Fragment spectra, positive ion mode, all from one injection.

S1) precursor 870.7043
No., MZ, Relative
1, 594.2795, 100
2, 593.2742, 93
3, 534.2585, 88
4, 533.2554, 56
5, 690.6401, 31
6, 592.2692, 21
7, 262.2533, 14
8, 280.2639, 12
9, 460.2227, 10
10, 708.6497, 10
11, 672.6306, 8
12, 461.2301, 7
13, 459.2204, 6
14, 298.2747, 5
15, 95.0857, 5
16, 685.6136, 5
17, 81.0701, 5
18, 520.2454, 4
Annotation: Neutral losses: C6H12O6 to 690.6401. Fragment formulas: 708.6497 C44H86NO5+, 690.6401 C44H84NO4+, 672.6306 C44H82NO3+, 298.2747 C18H36NO2+, 280.2639 C18H34NO+, 262.2533 C18H32N+. Tentative composition C50H96NO10+. Some main peaks are unassigned, so the spectrum may be mixed. The spectrum may be mixed. Elutes at 6.8 min. Energy setting: 30.

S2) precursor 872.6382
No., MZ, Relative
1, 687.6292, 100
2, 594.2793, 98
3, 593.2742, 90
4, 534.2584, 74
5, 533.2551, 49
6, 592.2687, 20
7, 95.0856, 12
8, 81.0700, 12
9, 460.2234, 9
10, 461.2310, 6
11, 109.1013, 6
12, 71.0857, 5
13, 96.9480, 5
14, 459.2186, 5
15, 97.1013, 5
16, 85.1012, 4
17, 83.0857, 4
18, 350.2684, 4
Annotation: Assigned ions: 687.6292 C45H83O4+, 461.2310 C22H38O8P+, 109.1013 C8H13+, 95.0856 C7H11+, 81.0700 C6H9+, 71.0857 C5H11+. Tentative composition C48H91NO10P+. The spectrum may be mixed. Elutes at 6.9 min. Energy setting: 30.

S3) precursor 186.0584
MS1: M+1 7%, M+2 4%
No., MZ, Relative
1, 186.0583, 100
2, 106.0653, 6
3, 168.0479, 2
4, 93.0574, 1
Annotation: Neutral losses: H2O to 168.0479. Tentative composition C8H12NO2S+. This spectrum alone may not be enough to confirm it. Confidence 0.82. Elutes at 6.8 min. Energy setting: 30.

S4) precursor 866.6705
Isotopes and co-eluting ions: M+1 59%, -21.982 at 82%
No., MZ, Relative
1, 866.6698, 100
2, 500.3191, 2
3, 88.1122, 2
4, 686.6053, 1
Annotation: Neutral losses: C6H12O6 to 686.6053. C48H93NNaO10+; most likely C48H93NO10 as [M+Na]+. No structure assigned. A better scan would help confirm this. Confidence 0.90. Elutes at 6.8 min. Energy setting: 30.

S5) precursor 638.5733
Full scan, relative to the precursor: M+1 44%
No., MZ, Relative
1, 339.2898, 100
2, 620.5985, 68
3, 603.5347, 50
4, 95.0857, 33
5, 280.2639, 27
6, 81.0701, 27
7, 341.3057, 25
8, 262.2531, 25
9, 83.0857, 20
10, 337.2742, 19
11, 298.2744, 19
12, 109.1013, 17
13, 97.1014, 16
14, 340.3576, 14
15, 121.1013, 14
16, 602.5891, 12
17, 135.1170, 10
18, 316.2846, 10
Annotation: Fragment formulas: 603.5347 C39H71O4+, 339.2898 C21H39O3+, 95.0857 C7H11+. Tentative composition C39H76NO5+. Confidence 0.81. Elutes at 6.9 min. Energy setting: 30.

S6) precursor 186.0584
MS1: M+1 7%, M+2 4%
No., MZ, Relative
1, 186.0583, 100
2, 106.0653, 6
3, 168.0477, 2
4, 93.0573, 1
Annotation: Neutral losses: H2O to 168.0477. Tentative composition C8H12NO2S+. This spectrum alone may not be enough to confirm it. Confidence 0.81. Elutes at 6.8 min. Energy setting: 30.

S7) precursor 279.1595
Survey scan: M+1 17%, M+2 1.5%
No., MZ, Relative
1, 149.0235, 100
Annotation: Tentatively Dibutyl phthalate, CCCCOC(=O)c1ccccc1C(=O)OCCCC or a related isomer (C16H22O4, [M+H]+). Class: Benzene and substituted derivatives. Confidence 0.52. Elutes at 6.9 min. Energy setting: 30.
Possible structures for C16H22O4 [M+H]+ (probability): 0.47 Dibutyl phthalate, CCCCOC(=O)c1ccccc1C(=O)OCCCC; 0.05 Diisobutyl phthalate, CC(C)COC(=O)c1ccccc1C(=O)OCC(C)C; 0.04 Octyl hydrogen phthalate, CCCCCCCCOC(=O)c1ccccc1C(=O)O; 0.44 other

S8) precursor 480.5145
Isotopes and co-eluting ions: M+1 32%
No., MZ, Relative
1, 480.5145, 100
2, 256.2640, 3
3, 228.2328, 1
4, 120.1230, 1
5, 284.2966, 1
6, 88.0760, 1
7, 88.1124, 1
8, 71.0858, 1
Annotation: Peaks explained: 256.2640 C16H34NO+, 228.2328 C14H30NO+, 88.1124 C5H14N+, 88.0760 C4H10NO+. C32H66NO+; most likely C32H65NO as [M+H]+. No structure assigned. Confidence 0.95. Elutes at 6.7 min. Energy setting: 30.
Possible structures for C32H65NO [M+H]+ (probability): 0.30 N-octadecyltetradecanamide, CCCCCCCCCCCCCCCCCCNC(=O)CCCCCCCCCCCCC; 0.30 N-hexadecylhexadecanamide, CCCCCCCCCCCCCCCCNC(=O)CCCCCCCCCCCCCCC; 0.40 other

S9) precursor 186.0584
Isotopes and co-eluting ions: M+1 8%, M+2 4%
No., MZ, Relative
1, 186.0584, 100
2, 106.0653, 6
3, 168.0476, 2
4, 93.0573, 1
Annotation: Neutral losses: H2O to 168.0476. Tentative composition C8H12NO2S+. This spectrum alone may not be enough to confirm it. Confidence 0.80. Elutes at 6.7 min. Energy setting: 30.

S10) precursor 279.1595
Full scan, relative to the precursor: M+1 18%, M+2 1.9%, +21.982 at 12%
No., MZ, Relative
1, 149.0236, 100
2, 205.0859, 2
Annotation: Tentatively Dibutyl phthalate, CCCCOC(=O)c1ccccc1C(=O)OCCCC or a related isomer (C16H22O4, [M+H]+). Confidence 0.61. Elutes at 6.8 min. Energy setting: 30.
Possible structures for C16H22O4 [M+H]+ (probability): 0.48 Dibutyl phthalate, CCCCOC(=O)c1ccccc1C(=O)OCCCC; 0.06 Diisobutyl phthalate, CC(C)COC(=O)c1ccccc1C(=O)OCC(C)C; 0.05 Octyl hydrogen phthalate, CCCCCCCCOC(=O)c1ccccc1C(=O)O; 0.03 Butyl isobutyl phthalate, CCCCOC(=O)c1ccccc1C(=O)OCC(C)C; 0.38 other

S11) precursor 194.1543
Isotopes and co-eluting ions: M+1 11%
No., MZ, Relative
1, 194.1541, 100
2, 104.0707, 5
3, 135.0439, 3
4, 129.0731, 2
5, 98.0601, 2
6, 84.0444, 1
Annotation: Tentative composition C12H20NO+. This spectrum alone may not be enough to confirm it. Elutes at 6.9 min. Energy setting: 30.

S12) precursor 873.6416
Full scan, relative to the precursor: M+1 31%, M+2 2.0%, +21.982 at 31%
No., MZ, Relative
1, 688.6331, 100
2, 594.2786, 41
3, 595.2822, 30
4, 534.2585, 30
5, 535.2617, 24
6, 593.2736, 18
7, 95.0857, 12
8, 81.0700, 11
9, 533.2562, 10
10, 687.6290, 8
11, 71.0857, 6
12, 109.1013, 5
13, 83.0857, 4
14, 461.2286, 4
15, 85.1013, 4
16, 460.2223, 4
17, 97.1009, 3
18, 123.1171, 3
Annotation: Tentative composition C48H91NO10P+. The selected precursor is its M+1 isotope peak. Elutes at 6.9 min. Energy setting: 30.

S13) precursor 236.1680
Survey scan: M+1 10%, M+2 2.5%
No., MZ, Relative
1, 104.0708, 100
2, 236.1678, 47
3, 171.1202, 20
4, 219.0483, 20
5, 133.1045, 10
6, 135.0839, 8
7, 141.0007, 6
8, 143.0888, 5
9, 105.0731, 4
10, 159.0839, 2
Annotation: Candidate ion formulas, none certain: C11H26NO2S+, score 0.86. If right, neutral C11H25NO2S, [M+H]+. Assuming C11H26NO2S+: peaks explained: 171.1202 C10H19S+, 104.0708 C4H10NO2+. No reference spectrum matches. Elutes at 6.9 min. Energy setting: 30.

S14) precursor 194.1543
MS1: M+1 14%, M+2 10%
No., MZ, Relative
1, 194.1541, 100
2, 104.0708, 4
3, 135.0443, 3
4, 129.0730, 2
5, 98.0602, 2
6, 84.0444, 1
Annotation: Tentative composition C12H20NO+. This spectrum alone may not be enough to confirm it. Elutes at 6.9 min. Energy setting: 30.

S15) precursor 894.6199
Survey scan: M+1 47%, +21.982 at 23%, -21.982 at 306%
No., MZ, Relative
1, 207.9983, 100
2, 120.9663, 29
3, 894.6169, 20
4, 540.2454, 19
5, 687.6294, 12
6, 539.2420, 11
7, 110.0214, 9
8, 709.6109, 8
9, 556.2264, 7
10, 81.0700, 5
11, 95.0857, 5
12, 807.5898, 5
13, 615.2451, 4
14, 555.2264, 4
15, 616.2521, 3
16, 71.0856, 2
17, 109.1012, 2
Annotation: Main product ions: 687.6294 C45H83O4+, 207.9983 C3H8NNaO6P+, 110.0214 C3H5NNaO2+, 95.0857 C7H11+, 81.0700 C6H9+. C48H90NNaO10P+; most likely C48H90NO10P as [M+Na]+. No structure assigned. Confidence 0.82. Elutes at 6.9 min. Energy setting: 30.

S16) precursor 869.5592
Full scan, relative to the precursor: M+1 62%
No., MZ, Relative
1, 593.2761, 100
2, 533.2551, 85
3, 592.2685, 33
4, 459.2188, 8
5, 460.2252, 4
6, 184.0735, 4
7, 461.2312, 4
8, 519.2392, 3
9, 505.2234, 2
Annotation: Tentative composition C55H73N4O5+. Confidence 0.51. Elutes at 6.8 min. Energy setting: 30.
Possible structures for C55H72N4O5 [M+H]+ (probability): 0.13 C=Cc1c(C)c2cc3nc(c4c5[nH]c(cc6nc(cc1[nH]2)C(C)=C6CC)c(C)c5C(=O)C4C(=O)OC)C(CCC(=O)OCC=C(C)CCC=C(C)CCCC(C)CCCC(C)C)C3C (in silico); 0.87 other

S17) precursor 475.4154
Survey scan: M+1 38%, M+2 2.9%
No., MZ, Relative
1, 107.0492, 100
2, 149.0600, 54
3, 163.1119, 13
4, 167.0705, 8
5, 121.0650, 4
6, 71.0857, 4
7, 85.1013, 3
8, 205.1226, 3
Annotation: [M+H]+ of C31H54O3; probably octadecyl 3-(3-tert-butyl-4-hydroxyphenyl)propanoate, CCCCCCCCCCCCCCCCCCOC(=O)CCc1ccc(O)c(C(C)(C)C)c1 or a near isomer. Class: Fatty Acyls. Confidence 0.71. Elutes at 6.8 min. Energy setting: 30.
Possible structures for C31H54O3 [M+H]+ (probability): 0.71 octadecyl 3-(3-tert-butyl-4-hydroxyphenyl)propanoate, CCCCCCCCCCCCCCCCCCOC(=O)CCc1ccc(O)c(C(C)(C)C)c1; 0.04 tetradecyl 3-(3,5-ditert-butyl-4-hydroxyphenyl)propanoate, CCCCCCCCCCCCCCOC(=O)CCc1cc(C(C)(C)C)c(O)c(C(C)(C)C)c1; 0.25 other

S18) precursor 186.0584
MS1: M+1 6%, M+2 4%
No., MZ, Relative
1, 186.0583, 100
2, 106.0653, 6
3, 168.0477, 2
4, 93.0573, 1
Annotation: Neutral losses: H2O to 168.0477. Tentative composition C8H12NO2S+. This spectrum alone may not be enough to confirm it. Confidence 0.82. Elutes at 6.9 min. Energy setting: 30.

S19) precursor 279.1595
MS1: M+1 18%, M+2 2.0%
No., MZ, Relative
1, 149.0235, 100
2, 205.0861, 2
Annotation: Tentatively Dibutyl phthalate, CCCCOC(=O)c1ccccc1C(=O)OCCCC or a related isomer (C16H22O4, [M+H]+). Confidence 0.61. Elutes at 6.9 min. Energy setting: 30.
Possible structures for C16H22O4 [M+H]+ (probability): 0.47 Dibutyl phthalate, CCCCOC(=O)c1ccccc1C(=O)OCCCC; 0.07 Diisobutyl phthalate, CC(C)COC(=O)c1ccccc1C(=O)OCC(C)C; 0.05 Octyl hydrogen phthalate, CCCCCCCCOC(=O)c1ccccc1C(=O)O; 0.41 other

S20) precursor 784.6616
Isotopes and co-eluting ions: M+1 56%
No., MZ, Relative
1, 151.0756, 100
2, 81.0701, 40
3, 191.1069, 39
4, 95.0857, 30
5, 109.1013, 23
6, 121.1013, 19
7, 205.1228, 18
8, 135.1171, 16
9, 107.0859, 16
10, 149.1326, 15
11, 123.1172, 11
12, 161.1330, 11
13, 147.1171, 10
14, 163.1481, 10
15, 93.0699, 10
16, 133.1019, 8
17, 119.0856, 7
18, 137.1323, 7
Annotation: Tentative composition C53H86NO3+. Confidence 0.58. Elutes at 6.7 min. Energy setting: 30.

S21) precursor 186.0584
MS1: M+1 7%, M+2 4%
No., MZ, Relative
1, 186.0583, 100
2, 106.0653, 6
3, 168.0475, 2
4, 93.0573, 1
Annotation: Neutral losses: H2O to 168.0475. Tentative composition C8H12NO2S+. This spectrum alone may not be enough to confirm it. Confidence 0.82. Elutes at 6.9 min. Energy setting: 30.

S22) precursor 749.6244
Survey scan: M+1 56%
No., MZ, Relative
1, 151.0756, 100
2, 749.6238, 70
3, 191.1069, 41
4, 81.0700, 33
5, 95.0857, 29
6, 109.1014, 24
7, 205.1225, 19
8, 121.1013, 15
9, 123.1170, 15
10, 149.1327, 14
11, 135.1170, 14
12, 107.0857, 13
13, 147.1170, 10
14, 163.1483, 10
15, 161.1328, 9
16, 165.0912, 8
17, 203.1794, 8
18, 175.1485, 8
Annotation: Fragments: 205.1225 C13H17O2+, 191.1069 C12H15O2+, 151.0756 C9H11O2+, 109.1014 C8H13+, 95.0857 C7H11+, 81.0700 C6H9+. Tentative composition C53H81O2+. Confidence 0.76. Elutes at 6.7 min. Energy setting: 30.
Possible structures for C53H80O2 [M+H]+ (probability): 0.23 Plastoquinone, CC(C)=CCCC(C)=CCCC(C)=CCCC(C)=CCCC(C)=CCCC(C)=CCCC(C)=CCCC(C)=CCCC(C)=CCC1=CC(=O)C(C)=C(C)C1=O; 0.04 CC(C)=CCCC(C)=CCCC(C)=CCCC(C)=CCCC(C)=CCCC=C(C)CCC(C)=CCCC(C)=CCCC(C)=CCC1=CC(=O)C(C)=C(C)C1=O; 0.73 other

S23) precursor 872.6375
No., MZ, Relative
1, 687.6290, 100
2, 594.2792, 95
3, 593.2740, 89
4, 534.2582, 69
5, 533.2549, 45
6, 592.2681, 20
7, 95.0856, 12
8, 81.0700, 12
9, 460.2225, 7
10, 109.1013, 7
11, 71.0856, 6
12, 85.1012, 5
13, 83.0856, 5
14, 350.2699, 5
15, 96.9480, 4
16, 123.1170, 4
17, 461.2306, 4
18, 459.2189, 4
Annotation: Fragment formulas: 687.6290 C45H83O4+, 109.1013 C8H13+, 95.0856 C7H11+, 81.0700 C6H9+. Tentative composition C48H91NO10P+. The spectrum may be mixed. Elutes at 6.8 min. Energy setting: 30.

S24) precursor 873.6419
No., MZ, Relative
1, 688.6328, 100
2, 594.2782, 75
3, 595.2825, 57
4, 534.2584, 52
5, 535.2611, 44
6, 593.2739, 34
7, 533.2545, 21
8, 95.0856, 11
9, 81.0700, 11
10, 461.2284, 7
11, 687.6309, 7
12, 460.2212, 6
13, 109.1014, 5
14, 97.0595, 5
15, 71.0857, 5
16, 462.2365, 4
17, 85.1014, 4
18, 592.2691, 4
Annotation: Tentative composition C48H91NO10P+. The selected precursor is its M+1 isotope peak. The spectrum may be mixed. Elutes at 6.9 min. Energy setting: 30.

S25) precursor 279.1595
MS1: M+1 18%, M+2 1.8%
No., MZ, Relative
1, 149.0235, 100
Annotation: Tentatively Dibutyl phthalate, CCCCOC(=O)c1ccccc1C(=O)OCCCC or a related isomer (C16H22O4, [M+H]+). Confidence 0.62. Elutes at 6.7 min. Energy setting: 30.
Possible structures for C16H22O4 [M+H]+ (probability): 0.48 Dibutyl phthalate, CCCCOC(=O)c1ccccc1C(=O)OCCCC; 0.07 Diisobutyl phthalate, CC(C)COC(=O)c1ccccc1C(=O)OCC(C)C; 0.06 Octyl hydrogen phthalate, CCCCCCCCOC(=O)c1ccccc1C(=O)O; 0.39 other

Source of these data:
Source: Arabidopsis thaliana
Acquired on: Thermo Q Exactive HF hybrid Orbitrap
This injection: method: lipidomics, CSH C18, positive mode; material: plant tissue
Title: Arabidopsis Nit1 knockout metabolomics
Accession: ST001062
